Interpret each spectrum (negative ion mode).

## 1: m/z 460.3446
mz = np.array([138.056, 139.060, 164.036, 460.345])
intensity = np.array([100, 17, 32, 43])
ann = ["C7H8NO2-", "", "C8H6NO3-", "C28H46NO4- (precursor)"]
Annotation: Best ion formula, uncertain: C28H46NO4-. Confidence 0.54. Observed at 11.3 min.
Structure candidates for C28H47NO4 [M-H]-, most likely first: 0.45 CC(=CCOC(=O)CCC1=C(C)C(O)=NC1=O)CCCC(C)CCCC(C)CCCC(C)C | 0.55 something else

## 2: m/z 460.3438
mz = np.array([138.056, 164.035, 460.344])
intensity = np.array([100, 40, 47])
ann = ["C7H8NO2-", "C8H6NO3-", "C28H46NO4- (precursor)"]
Annotation: Best ion formula, uncertain: C28H46NO4-. Confidence 0.54. Observed at 11.3 min.
Structure candidates for C28H47NO4 [M-H]-, most likely first: 0.45 CC(=CCOC(=O)CCC1=C(C)C(O)=NC1=O)CCCC(C)CCCC(C)CCCC(C)C | 0.55 something else

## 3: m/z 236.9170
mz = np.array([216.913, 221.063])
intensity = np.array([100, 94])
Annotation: Likely inorganic or metal-containing ion. This scan alone may not settle the call. Confidence 0.76. Observed at 11.6 min.

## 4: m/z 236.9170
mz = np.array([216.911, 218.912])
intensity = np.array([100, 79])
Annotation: Likely inorganic or metal-containing ion. This scan alone may not settle the call. Confidence 0.77. Observed at 11.7 min.

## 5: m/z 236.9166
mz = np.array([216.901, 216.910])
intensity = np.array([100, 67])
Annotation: Likely inorganic or metal-containing ion. This scan alone may not settle the call. Confidence 0.78. Observed at 11.7 min.

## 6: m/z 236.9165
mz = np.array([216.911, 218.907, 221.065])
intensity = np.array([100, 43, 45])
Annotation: Likely inorganic or metal-containing ion. This scan alone may not settle the call. Confidence 0.78. Observed at 11.7 min.

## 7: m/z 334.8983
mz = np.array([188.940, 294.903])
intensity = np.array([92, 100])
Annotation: Likely inorganic or metal-containing ion. This scan alone may not settle the call. Confidence 0.71. Observed at 11.9 min.

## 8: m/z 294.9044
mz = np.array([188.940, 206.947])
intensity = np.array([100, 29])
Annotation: Likely inorganic or metal-containing ion. Confidence 0.80. Observed at 12.0 min.

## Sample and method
Species: Asparagopsis taxiformis
MS platform: Bruker timsTOF
Sampling year: 2023
Material: gametophyte thalli
Time: Spring
Sample: sample source: sample; month: 4; temp: 22
Dataset: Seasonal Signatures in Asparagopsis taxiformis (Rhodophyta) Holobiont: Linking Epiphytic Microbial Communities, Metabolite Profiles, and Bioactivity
